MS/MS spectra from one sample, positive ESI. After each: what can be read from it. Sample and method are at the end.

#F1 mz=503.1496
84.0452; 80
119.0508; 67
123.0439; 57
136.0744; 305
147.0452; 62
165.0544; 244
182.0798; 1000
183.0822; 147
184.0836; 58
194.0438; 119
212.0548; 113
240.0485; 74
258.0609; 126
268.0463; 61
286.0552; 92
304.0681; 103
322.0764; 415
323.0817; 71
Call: Ion formula probably C20H27N2O13+. Elutes at 0.6 min.
Peak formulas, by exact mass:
  123.0439 C7H7O2+
  136.0744 C8H10NO+
  165.0544 C9H9O3+
  182.0798 C9H12NO3+
  194.0438 C9H8NO4+
  212.0548 C9H10NO5+
  240.0485 C10H10NO6+
  258.0609 C10H12NO7+
  286.0552 C11H12NO8+
  304.0681 C14H12N2O6+•
  322.0764 C11H16NO10+
Candidates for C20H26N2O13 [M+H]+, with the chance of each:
  0.13 O=C(O)CCC(NC(=O)C(O)C(O)C(O)C(O)C(=O)O)C(=O)NC(Cc1ccc(O)cc1)C(=O)O (in silico)
  0.87 not listed

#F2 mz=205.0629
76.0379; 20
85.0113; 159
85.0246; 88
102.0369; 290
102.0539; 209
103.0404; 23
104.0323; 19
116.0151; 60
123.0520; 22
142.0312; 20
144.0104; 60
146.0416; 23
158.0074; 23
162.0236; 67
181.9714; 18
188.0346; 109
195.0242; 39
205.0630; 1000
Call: Likely formula C7H12N2O3S ([M+H]+, ion C7H13N2O3S+). This scan alone may not settle the call. Elutes at 0.5 min.
Peak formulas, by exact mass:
  102.0369 C4H8NS+
  102.0539 C4H8NO2+
  116.0151 C4H6NOS+ loss of C3H7NO2
  142.0312 C6H8NOS+ loss of CH5NO2
  144.0104 C5H6NO2S+ loss of C2H7NO
  205.0630 C7H13N2O3S+ precursor
Candidates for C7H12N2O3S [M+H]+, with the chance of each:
  0.29 2-[(2-methyl-1,3-thiazolidine-4-carbonyl)amino]acetic acid, CC1NC(C(=O)NCC(=O)O)CS1
  0.71 not listed

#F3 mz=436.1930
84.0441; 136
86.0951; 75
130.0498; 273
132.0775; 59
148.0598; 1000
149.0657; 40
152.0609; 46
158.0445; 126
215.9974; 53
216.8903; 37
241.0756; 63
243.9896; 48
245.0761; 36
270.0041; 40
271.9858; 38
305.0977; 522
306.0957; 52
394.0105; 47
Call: Small ions: 130.0498 C5H8NO3+, 86.0951 C5H12N+, 84.0441 C4H6NO+. Elutes at 0.6 min.

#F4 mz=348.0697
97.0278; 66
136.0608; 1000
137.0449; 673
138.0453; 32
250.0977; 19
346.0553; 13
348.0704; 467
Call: Likely adenosine 5'-monophosphate, Nc1ncnc2c1ncn2C1OC(COP(=O)(O)O)C(O)C1O (C10H14N5O7P, [M+H]+). Likely class: Purine nucleotides. Elutes at 0.4 min.
Peak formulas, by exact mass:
  97.0278 C5H5O2+
  137.0449 C5H5N4O+
  348.0704 C10H15N5O7P+ precursor
Candidates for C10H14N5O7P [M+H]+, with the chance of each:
  0.80 adenosine 5'-monophosphate, Nc1ncnc2c1ncn2C1OC(COP(=O)(O)O)C(O)C1O
  0.03 3'-AMP, Nc1ncnc2c1ncn2C1OC(CO)C(OP(=O)(O)O)C1O
  0.17 not listed

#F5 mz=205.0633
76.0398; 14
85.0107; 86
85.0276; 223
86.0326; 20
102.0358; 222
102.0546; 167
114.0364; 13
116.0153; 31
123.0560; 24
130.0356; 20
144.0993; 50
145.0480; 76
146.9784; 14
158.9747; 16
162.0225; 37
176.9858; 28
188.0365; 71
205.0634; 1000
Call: Likely formula C7H12N2O3S ([M+H]+, ion C7H13N2O3S+). Likely class: Carboxylic acids and derivatives. Elutes at 0.4 min.
Peak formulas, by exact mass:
  76.0398 C2H6NO2+
  85.0107 C4H5S+
  85.0276 C4H5O2+
  102.0358 C4H8NS+
  102.0546 C4H8NO2+
  114.0364 C5H8NS+ loss of C2H5NO3
  116.0153 C4H6NOS+ loss of C3H7NO2
  188.0365 C7H10NO3S+ loss of NH3
  205.0634 C7H13N2O3S+ precursor
Candidates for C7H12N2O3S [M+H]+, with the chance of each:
  0.32 2-[(2-methyl-1,3-thiazolidine-4-carbonyl)amino]acetic acid, CC1NC(C(=O)NCC(=O)O)CS1
  0.68 not listed

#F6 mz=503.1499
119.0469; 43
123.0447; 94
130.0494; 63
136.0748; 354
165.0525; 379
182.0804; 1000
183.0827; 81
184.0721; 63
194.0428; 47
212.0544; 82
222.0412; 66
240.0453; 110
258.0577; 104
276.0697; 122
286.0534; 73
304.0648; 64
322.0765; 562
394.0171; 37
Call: Ion formula probably C20H27N2O13+. Elutes at 0.6 min.
Peak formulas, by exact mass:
  130.0494 C5H8NO3+
  136.0748 C8H10NO+
  182.0804 C9H12NO3+
  194.0428 C9H8NO4+
  212.0544 C9H10NO5+
  276.0697 C10H14NO8+
  286.0534 C11H12NO8+
  304.0648 C11H14NO9+
  322.0765 C11H16NO10+
Candidates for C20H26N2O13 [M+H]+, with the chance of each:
  0.13 O=C(O)CCC(NC(=O)C(O)C(O)C(O)C(O)C(=O)O)C(=O)NC(Cc1ccc(O)cc1)C(=O)O (in silico)
  0.87 not listed

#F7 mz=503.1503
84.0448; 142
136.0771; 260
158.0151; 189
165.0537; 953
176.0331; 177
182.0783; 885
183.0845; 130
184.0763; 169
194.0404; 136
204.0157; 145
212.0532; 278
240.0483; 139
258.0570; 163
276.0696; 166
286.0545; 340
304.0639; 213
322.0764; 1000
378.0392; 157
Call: Small ions: 84.0448 C4H6NO+. Elutes at 0.6 min.

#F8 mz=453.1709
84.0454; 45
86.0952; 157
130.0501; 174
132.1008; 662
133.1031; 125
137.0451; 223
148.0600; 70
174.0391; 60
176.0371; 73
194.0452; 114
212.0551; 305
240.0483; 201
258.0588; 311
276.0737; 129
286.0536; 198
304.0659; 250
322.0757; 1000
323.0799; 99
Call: Small ions: 130.0501 C5H8NO3+, 86.0952 C5H12N+. Possible markers: 86.0952 (leucine or isoleucine immonium). Elutes at 0.6 min.

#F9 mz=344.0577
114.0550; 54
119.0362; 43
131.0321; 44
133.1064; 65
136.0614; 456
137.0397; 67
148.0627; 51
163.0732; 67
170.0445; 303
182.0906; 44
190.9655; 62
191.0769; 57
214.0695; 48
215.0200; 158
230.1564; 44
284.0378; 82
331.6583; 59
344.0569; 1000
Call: Ion formula probably C11H15NNaO10+. This scan alone may not settle the call. Elutes at 0.4 min.

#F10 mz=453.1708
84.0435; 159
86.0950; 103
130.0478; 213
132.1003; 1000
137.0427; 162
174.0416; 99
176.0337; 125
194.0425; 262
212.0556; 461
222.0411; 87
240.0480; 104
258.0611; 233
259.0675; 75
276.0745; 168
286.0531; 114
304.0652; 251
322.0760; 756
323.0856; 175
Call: Small ions: 86.0950 C5H12N+, 84.0435 C4H6NO+. Possible markers: 84.0435 (glutamate or glutamine fragment). Elutes at 0.5 min.

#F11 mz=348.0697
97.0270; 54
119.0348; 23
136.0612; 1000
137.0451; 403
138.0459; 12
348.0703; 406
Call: Likely adenosine 5'-monophosphate, Nc1ncnc2c1ncn2C1OC(COP(=O)(O)O)C(O)C1O (C10H14N5O7P, [M+H]+). Elutes at 0.3 min.
Peak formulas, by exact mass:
  136.0612 C5H6N5+ protonated adenine
  137.0451 C5H5N4O+
  348.0703 C10H15N5O7P+ precursor
Candidates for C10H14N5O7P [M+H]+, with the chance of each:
  0.81 adenosine 5'-monophosphate, Nc1ncnc2c1ncn2C1OC(COP(=O)(O)O)C(O)C1O
  0.03 3'-AMP, Nc1ncnc2c1ncn2C1OC(CO)C(OP(=O)(O)O)C1O
  0.16 not listed

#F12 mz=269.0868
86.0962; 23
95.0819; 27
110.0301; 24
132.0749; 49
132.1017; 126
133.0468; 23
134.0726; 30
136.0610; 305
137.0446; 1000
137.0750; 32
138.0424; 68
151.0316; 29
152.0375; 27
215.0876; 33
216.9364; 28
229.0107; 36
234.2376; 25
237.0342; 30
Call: Likely Inosine, O=c1nc[nH]c2c1ncn2C1OC(CO)C(O)C1O (C10H12N4O5, [M+H]+). Likely class: Purine nucleosides. Elutes at 0.5 min.
Peak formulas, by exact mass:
  137.0446 C5H5N4O+ (*n1cnc2c(=O)nc[nH]c21)
Candidates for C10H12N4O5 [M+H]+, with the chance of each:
  0.86 Inosine, O=c1nc[nH]c2c1ncn2C1OC(CO)C(O)C1O
  0.14 not listed

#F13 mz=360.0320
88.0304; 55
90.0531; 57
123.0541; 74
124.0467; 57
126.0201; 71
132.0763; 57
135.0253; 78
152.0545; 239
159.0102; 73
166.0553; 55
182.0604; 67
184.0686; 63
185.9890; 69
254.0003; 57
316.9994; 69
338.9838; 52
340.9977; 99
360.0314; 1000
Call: Ion formula probably C11H15KNO10+. This ion alone may not settle the call. Elutes at 0.5 min.

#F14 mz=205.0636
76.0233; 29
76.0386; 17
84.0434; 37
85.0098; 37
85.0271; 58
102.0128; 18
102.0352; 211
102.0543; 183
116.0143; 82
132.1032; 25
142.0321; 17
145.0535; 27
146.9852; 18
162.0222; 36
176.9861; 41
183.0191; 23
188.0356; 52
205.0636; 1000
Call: Likely formula C7H12N2O3S ([M+H]+, ion C7H13N2O3S+). Elutes at 0.5 min.

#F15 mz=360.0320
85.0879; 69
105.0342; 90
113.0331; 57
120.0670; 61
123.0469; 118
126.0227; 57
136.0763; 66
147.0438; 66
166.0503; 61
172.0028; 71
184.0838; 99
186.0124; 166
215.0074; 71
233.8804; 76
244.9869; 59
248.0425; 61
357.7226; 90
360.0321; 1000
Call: The ion is C11H15KNO10+. This ion alone may not settle the call. Elutes at 0.4 min.

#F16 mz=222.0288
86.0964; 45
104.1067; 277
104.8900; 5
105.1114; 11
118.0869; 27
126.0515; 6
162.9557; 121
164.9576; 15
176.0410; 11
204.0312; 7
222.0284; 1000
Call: Likely Phosphocholine, C[N+](C)(C)CCOP(=O)([O-])O (C5H14NO4P, [M+K]+). Likely class: Organic phosphoric acids and derivatives. Elutes at 0.3 min.
Peak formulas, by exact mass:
  86.0964 C5H12N+
  104.1067 C5H14NO+ choline
  162.9557 C2H5KO4P+ loss of C3H9N
  222.0284 C5H14KNO4P+ precursor
Candidates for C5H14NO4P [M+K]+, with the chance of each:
  0.78 Phosphocholine, C[N+](C)(C)CCOP(=O)([O-])O
  0.22 not listed

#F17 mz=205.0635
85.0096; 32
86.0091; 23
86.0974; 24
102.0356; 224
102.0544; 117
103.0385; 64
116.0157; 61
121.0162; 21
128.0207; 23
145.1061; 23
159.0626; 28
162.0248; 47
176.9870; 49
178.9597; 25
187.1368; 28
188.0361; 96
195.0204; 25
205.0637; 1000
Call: The ion is C7H13N2O3S+. This scan alone may not settle the call. Elutes at 0.5 min.

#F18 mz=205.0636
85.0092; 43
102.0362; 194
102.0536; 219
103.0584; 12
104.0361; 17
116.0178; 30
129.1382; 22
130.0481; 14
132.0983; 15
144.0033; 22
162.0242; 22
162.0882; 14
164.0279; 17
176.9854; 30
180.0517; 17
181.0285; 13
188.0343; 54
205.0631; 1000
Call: Likely formula C7H12N2O3S ([M+H]+, ion C7H13N2O3S+). Likely class: Carboxylic acids and derivatives. This scan alone may not settle the call. Elutes at 0.5 min.
Peak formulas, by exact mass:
  102.0362 C4H8NS+
  102.0536 C4H8NO2+
  205.0631 C7H13N2O3S+ precursor
Candidates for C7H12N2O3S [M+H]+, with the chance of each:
  0.29 2-[(2-methyl-1,3-thiazolidine-4-carbonyl)amino]acetic acid, CC1NC(C(=O)NCC(=O)O)CS1
  0.71 not listed

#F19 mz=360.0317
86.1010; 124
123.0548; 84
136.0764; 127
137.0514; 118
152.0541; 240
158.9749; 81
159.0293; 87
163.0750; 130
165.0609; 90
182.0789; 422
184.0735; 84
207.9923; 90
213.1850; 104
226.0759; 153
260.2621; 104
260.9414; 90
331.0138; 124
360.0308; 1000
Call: The ion is C11H15KNO10+. This ion alone may not settle the call. Elutes at 0.4 min.

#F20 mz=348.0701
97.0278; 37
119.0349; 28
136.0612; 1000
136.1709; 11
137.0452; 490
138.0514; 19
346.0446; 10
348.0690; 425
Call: Likely adenosine 5'-monophosphate, Nc1ncnc2c1ncn2C1OC(COP(=O)(O)O)C(O)C1O (C10H14N5O7P, [M+H]+). Likely class: Purine nucleotides. Elutes at 0.4 min.
Peak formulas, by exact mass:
  136.0612 C5H6N5+ protonated adenine
  137.0452 C5H5N4O+
  348.0690 C10H15N5O7P+ precursor
Candidates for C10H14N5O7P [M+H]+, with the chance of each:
  0.81 adenosine 5'-monophosphate, Nc1ncnc2c1ncn2C1OC(COP(=O)(O)O)C(O)C1O
  0.03 3'-AMP, Nc1ncnc2c1ncn2C1OC(CO)C(OP(=O)(O)O)C1O
  0.16 not listed

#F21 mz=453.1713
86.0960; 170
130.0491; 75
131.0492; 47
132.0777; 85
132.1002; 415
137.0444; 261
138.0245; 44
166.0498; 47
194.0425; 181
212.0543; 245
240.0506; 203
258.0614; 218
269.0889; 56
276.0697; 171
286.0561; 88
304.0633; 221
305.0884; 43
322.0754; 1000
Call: Small ions: 130.0491 C5H8NO3+, 86.0960 C5H12N+. Possible markers: 86.0960 (leucine or isoleucine immonium). Elutes at 0.5 min.

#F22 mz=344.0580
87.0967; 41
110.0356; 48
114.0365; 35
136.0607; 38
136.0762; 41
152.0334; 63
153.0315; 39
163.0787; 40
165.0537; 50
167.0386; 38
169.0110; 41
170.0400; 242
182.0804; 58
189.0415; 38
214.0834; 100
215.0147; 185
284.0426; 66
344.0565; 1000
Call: Ion formula probably C11H15NNaO10+. This scan alone may not settle the call. Elutes at 0.6 min.

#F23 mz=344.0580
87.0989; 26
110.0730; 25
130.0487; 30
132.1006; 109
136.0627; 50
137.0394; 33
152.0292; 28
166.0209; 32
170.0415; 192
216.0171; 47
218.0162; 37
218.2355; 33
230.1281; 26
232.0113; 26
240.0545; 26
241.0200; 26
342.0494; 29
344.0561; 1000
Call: Ion formula probably C11H15NNaO10+. This scan alone may not settle the call. Elutes at 0.5 min.

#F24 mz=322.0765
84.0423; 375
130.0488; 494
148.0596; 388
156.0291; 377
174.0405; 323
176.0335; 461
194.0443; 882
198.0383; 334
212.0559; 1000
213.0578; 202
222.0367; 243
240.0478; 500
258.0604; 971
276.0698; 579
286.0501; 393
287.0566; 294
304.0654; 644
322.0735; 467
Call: Likely formula C11H15NO10 ([M+H]+, ion C11H16NO10+). Elutes at 0.4 min.
Peak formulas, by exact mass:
  130.0488 C5H8NO3+
  148.0596 C5H10NO4+
  156.0291 C6H6NO4+
  176.0335 C9H6NO3+
  194.0443 C9H8NO4+
  198.0383 C8H8NO5+
  240.0478 C10H10NO6+ loss of CH6O4
  258.0604 C10H12NO7+ loss of CH2O2 + H2O
  276.0698 C10H14NO8+ loss of CH2O2
  304.0654 C11H14NO9+ loss of H2O
  322.0735 C11H16NO10+ precursor
Candidates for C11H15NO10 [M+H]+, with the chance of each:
  0.19 O=C(O)CCC(NC(=O)CC(O)(CC(=O)O)C(=O)O)C(=O)O
  0.06 O=C(O)CCC(NC(=O)C(O)(CC(=O)O)CC(=O)O)C(=O)O
  0.75 not listed

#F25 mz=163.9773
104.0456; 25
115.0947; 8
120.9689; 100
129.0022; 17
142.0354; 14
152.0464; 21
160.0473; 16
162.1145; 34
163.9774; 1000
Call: Ion formula probably C2H7KNO3S+. This ion alone may not settle the call. Elutes at 0.3 min.

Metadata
Source: Mus musculus
Acquired on: maXis
Study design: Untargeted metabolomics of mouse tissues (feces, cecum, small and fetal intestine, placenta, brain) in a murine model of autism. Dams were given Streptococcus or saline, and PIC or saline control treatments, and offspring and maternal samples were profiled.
Title: CalTech murine model autism study
